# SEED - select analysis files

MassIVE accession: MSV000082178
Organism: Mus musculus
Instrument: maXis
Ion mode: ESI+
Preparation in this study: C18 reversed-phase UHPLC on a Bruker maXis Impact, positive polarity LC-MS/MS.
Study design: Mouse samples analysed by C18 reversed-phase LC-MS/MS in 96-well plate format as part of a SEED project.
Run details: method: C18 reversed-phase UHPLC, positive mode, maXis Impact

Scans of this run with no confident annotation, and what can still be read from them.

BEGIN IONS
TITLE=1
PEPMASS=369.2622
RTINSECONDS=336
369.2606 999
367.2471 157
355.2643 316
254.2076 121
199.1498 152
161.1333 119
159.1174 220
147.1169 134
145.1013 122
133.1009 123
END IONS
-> By mass alone: 159.1174 C12H15+, 147.1169 C11H15+, 145.1013 C11H13+, 133.1009 C10H13+.

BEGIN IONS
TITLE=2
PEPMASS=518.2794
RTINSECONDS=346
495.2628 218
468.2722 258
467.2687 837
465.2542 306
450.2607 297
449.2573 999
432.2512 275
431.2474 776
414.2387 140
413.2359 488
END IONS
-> Formula candidates: C25H44NO8S+ (score 0.15, explains 72%).

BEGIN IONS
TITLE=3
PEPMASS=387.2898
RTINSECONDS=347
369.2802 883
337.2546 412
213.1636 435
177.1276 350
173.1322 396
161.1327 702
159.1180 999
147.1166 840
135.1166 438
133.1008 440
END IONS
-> Composition C25H39O3+; not identified further. Likely class: Steroids and steroid derivatives. Confidence 1.00.
Fragment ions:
369.2802 = C25H37O2+
213.1636 = C16H21+
177.1276 = C12H17O+
173.1322 = C13H17+
161.1327 = C12H17+
147.1166 = C11H15+
135.1166 = C10H15+
133.1008 = C10H13+

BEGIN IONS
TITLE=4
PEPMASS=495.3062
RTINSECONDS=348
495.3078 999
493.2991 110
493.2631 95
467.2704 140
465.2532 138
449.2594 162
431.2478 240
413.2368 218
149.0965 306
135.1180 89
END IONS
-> By mass alone: 149.0965 C10H13O+.

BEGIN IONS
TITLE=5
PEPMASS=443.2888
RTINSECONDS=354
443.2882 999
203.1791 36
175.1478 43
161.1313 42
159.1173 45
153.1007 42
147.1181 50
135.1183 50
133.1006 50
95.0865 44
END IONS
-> By mass alone: 159.1173 C12H15+, 133.1006 C10H13+.

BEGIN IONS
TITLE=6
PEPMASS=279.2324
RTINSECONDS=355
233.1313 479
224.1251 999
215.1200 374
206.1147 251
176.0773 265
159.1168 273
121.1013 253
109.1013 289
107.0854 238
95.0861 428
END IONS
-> Ion formula probably C18H31O2+. Much of the strong signal is not assigned to this ion.

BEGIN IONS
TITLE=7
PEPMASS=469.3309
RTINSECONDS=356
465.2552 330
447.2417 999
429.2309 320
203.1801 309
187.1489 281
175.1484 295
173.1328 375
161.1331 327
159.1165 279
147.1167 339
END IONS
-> Ion formula probably C30H45O4+. Confidence 0.80.
Fragment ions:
203.1801 = C15H23+
187.1489 = C14H19+
175.1484 = C13H19+
173.1328 = C13H17+
161.1331 = C12H17+
159.1165 = C12H15+
147.1167 = C11H15+

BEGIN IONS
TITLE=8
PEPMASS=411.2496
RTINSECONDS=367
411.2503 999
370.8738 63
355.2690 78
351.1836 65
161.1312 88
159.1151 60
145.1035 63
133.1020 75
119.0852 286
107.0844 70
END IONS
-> Ion formula probably C24H36NaO4+. This scan alone may not settle the call.

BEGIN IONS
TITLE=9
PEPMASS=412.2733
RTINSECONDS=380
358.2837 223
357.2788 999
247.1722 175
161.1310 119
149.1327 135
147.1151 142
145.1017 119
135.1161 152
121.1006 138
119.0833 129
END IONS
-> By mass alone: 149.1327 C11H17+, 145.1017 C11H13+.

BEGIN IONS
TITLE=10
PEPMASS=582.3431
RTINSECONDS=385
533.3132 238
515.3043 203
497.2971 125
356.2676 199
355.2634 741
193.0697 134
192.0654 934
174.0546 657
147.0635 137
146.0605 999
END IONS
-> Ion C34H48NO7+, likely [M+H]+ of C34H47NO7; structure open. This scan alone may not settle the call. Confidence 0.86.
Ranked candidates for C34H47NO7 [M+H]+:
0.18 CC(CCC(=O)O)C1CCC2C3C(O)CC4CC(OC(=O)CC5C(=O)Nc6ccccc65)CCC4(C)C3CC(O)C12C (in silico)
0.82 none of these
Fragment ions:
533.3132 = C33H43NO5+•
515.3043 = C33H41NO4+•
355.2634 = C24H35O2+
192.0654 = C10H10NO3+
174.0546 = C10H8NO2+
146.0605 = C9H8NO+

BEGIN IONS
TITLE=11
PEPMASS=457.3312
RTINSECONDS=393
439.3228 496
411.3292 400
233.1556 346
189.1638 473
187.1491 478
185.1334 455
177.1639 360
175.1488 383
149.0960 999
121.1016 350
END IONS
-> Ion C29H45O4+, likely [M+H]+ of C29H44O4; structure open. Confidence 0.85.
Ranked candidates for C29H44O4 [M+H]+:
0.09 30-Norhederagenin, C=C1CCC2(C(=O)O)CCC3(C)C(=CCC4C5(C)CCC(O)C(C)(CO)C5CCC43C)C2C1
0.04 CC(C)=CCCC1=C2C(CC3(C)C2CC(O)C2C4(C)CCC(O)C(C)C4CCC23C)OC1=O
0.87 none of these
Fragment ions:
189.1638 = C14H21+
187.1491 = C14H19+
185.1334 = C14H17+
177.1639 = C13H21+
175.1488 = C13H19+
149.0960 = C10H13O+
121.1016 = C9H13+

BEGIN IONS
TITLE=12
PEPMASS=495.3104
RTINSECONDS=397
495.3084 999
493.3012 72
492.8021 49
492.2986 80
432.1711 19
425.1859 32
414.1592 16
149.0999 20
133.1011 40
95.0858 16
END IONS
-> By mass alone: 133.1011 C10H13+, 95.0858 C7H11+.

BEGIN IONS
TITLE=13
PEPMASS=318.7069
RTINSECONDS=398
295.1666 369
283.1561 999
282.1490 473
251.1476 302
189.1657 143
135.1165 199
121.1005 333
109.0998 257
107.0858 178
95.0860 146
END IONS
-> By mass alone: 107.0858 C8H11+, 95.0860 C7H11+.

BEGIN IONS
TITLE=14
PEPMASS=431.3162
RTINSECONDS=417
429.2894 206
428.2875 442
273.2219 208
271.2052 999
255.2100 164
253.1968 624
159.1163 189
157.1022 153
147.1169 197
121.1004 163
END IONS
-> Ion C27H43O4+, likely [M+H]+ of C27H42O4; structure open. Likely class: Steroids and steroid derivatives. This scan alone may not settle the call. Confidence 0.92.
Fragment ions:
273.2219 = C19H29O+
271.2052 = C19H27O+
255.2100 = C19H27+
159.1163 = C12H15+
157.1022 = C12H13+
147.1169 = C11H15+
121.1004 = C9H13+

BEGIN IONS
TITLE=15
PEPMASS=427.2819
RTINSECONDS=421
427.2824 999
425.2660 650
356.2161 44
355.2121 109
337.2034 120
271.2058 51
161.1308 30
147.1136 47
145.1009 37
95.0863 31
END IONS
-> Composition C25H40NaO4+; not identified further. This ion alone may not settle the call.

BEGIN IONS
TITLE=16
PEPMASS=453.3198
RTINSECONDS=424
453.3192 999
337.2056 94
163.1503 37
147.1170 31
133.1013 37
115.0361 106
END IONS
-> Ion C24H46NaO6+, likely [M+Na]+ of C24H46O6; structure open. This scan alone may not settle the call. Confidence 0.88.
Fragment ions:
453.3192 = precursor
147.1170 = C11H15+
133.1013 = C10H13+
115.0361 = C3H8NaO3+

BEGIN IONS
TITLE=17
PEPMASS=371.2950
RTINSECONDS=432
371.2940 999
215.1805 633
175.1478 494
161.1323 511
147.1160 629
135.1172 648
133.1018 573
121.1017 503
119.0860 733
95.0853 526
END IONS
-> [M+H-2H2O]+ of C25H42O4; probably Methyl Deoxycholate, COC(=O)CCC(C)C1CCC2C3CCC4CC(O)CCC4(C)C3CC(O)C12C or a near isomer. Likely class: Steroids and steroid derivatives. Confidence 0.83.
Ranked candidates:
0.48 Methyl Deoxycholate, COC(=O)CCC(C)C1CCC2C3CCC4CC(O)CCC4(C)C3CC(O)C12C as [M+H-2H2O]+
0.06 COC(=O)CCC(C)C1CCC2C3C(O)CC4CC(O)CCC4(C)C3CCC12C as [M+H-2H2O]+
0.05 COC(=O)CCC(C)C1CCC2C3CCC4C=CCCC4(C)C3CC(O)C12C as [M+H-H2O]+
0.05 COC(=O)CCC(C)C1CCC2C3CCC4CC(O)CCC4(C)C3C(O)CC12C as [M+H-2H2O]+
0.03 CC(CCC(=O)O)C1(C)CCC2C3C(O)CC4CC(O)CCC4(C)C3CCC21C as [M+H-2H2O]+
0.33 none of these
Fragment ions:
371.2940 = precursor
215.1805 = C16H23+
175.1478 = C13H19+
161.1323 = C12H17+
147.1160 = C11H15+
135.1172 = C10H15+
133.1018 = C10H13+
121.1017 = C9H13+
119.0860 = C9H11+
95.0853 = C7H11+

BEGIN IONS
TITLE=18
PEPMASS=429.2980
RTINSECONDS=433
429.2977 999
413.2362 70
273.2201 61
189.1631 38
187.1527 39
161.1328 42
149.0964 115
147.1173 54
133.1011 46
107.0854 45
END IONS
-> By mass alone: 161.1328 C12H17+, 149.0964 C10H13O+, 147.1173 C11H15+, 133.1011 C10H13+, 107.0854 C8H11+.

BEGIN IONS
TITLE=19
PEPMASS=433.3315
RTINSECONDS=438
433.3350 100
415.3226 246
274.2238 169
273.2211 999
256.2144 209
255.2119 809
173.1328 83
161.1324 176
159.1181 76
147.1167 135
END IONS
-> [M+H]+ of C27H44O4; a weak lead is Barbourgenin, CC1C2C(CC3C4CCC5CC(O)CCC5(C)C4CCC32C)OC12CCC(CO)CO2 or something close to it.

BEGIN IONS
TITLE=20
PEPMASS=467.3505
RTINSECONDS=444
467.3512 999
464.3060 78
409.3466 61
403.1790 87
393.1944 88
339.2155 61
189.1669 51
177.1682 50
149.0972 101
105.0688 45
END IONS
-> Ion formula probably C29H48NaO3+. This scan alone may not settle the call.

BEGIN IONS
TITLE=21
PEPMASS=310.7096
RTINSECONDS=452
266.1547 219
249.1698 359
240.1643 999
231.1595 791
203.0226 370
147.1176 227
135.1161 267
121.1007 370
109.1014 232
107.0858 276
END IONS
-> By mass alone: 109.1014 C8H13+, 107.0858 C8H11+.

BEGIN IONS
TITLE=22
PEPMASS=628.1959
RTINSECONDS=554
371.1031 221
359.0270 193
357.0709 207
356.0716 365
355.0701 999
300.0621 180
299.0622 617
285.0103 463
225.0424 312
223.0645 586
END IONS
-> Reads as siloxane background ion. Confidence 0.95.

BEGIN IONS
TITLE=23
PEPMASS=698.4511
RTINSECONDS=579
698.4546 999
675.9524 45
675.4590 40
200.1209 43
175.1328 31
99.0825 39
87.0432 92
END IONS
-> Reads as siloxane background ion. This scan alone may not settle the call. Confidence 0.88.

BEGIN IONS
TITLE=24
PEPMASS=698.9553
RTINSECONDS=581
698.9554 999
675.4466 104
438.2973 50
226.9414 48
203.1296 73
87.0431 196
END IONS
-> Reads as siloxane background ion. This scan alone may not settle the call. Confidence 0.93.

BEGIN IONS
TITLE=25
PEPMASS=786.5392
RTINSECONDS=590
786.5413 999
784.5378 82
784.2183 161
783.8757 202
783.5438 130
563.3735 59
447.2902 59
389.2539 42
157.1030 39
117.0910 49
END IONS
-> By mass alone: 117.0910 C6H13O2+.

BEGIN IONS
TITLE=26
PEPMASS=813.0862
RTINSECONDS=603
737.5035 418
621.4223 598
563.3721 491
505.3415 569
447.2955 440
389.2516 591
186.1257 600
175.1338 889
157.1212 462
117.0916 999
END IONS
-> By mass alone: 117.0916 C6H13O2+.

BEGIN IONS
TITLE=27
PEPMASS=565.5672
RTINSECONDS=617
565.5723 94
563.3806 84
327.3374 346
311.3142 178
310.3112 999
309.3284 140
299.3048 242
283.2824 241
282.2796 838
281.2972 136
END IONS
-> [M+H]+ of C36H72N2O2; probably N-[2-(hexadecanoylamino)ethyl]octadecanamide, CCCCCCCCCCCCCCCCCC(=O)NCCNC(=O)CCCCCCCCCCCCCCC or a near isomer. Likely class: Fatty Acyls. Confidence 0.73.
Ranked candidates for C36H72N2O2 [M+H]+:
0.73 N-[2-(hexadecanoylamino)ethyl]octadecanamide, CCCCCCCCCCCCCCCCCC(=O)NCCNC(=O)CCCCCCCCCCCCCCC
0.27 none of these
Fragment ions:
565.5723 = precursor
327.3374 = C20H43N2O+
310.3112 = C20H40NO+
299.3048 = C18H39N2O+
282.2796 = C18H36NO+

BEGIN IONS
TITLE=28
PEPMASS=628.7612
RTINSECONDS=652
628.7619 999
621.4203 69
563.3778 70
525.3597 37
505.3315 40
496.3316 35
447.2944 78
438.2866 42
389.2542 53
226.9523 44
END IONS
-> Reads as inorganic or metal-containing ion. This scan alone may not settle the call. Confidence 0.78.

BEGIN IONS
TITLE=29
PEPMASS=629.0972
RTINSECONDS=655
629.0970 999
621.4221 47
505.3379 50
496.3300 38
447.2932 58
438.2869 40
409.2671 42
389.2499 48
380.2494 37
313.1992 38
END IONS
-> Reads as inorganic or metal-containing ion. This scan alone may not settle the call. Confidence 0.78.

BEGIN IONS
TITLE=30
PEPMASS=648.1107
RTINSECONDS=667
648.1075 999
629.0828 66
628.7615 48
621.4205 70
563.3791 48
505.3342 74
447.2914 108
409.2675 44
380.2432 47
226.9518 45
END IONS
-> Reads as inorganic or metal-containing ion. This scan alone may not settle the call. Confidence 0.54.
